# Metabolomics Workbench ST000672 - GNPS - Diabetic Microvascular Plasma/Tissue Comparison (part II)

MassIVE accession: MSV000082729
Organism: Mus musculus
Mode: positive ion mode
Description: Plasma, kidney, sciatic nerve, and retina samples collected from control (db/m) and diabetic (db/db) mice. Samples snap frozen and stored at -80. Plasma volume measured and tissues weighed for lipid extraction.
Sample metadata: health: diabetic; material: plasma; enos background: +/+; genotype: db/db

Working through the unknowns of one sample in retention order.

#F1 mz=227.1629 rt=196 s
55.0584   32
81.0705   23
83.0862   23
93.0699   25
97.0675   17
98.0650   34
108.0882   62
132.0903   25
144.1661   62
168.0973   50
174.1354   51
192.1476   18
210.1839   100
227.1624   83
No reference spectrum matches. No formula scored well. Small ions: 93.0699 C7H9+, 83.0862 C6H11+, 81.0705 C6H9+.

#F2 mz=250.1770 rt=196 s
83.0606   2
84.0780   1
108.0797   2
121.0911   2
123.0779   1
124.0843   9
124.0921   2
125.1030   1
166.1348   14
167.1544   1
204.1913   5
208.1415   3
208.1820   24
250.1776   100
Ion formula C13H25NNaO2+; adduct and structure open. Another ion of the same compound would help confirm this.

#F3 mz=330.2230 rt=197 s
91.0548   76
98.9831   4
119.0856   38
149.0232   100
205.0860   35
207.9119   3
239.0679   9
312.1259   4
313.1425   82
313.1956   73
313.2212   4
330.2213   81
Tentative composition C24H28N+.
